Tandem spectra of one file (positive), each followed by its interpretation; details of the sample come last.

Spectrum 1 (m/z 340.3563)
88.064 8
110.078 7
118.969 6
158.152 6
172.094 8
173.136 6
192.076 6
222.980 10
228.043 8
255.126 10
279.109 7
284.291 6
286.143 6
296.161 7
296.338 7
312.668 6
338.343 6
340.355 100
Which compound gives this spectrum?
Tentative composition C22H46NO+. The call may need more than this one scan. tR 10.1 min.

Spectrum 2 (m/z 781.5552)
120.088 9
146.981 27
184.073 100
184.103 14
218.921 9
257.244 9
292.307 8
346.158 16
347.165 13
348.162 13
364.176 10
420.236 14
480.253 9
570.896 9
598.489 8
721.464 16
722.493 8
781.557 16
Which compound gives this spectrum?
No confident formula. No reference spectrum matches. tR 10.3 min.

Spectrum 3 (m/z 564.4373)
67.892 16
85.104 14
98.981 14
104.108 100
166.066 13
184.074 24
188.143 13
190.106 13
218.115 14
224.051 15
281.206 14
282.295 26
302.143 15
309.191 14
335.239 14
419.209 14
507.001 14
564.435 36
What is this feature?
Tentative composition C30H63NO6P+. tR 8.7 min.

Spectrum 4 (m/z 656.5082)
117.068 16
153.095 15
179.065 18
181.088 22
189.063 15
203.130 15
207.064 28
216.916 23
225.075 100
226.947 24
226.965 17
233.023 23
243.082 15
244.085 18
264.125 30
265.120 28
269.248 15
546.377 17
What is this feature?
Tentative composition C37H70NO8+. The call may need more than this one scan. tR 11.3 min.

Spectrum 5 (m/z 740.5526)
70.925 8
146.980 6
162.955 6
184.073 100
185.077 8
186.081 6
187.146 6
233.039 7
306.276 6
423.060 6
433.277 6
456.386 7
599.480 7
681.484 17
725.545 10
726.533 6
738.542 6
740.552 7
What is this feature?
Tentative composition C40H80NNaO7P+. Another ion of the same compound would help confirm this. tR 9.3 min.
Peaks:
740.552 = C40H80NNaO7P+ (precursor)
681.484 = C37H71NaO7P+
306.276 = C18H37NNaO+

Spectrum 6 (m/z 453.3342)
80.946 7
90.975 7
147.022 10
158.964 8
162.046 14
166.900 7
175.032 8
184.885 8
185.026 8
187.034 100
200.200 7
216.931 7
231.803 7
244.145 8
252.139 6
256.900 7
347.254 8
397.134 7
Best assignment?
Tentative composition C30H45O3+. Some main peaks are unassigned, so the spectrum may be mixed. tR 10.9 min.

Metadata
Species: Homo sapiens
Acquired on: maXis
Sample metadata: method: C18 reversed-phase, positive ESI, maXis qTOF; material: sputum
Dataset: Cross Sectional CF Sputum Samples
Accession: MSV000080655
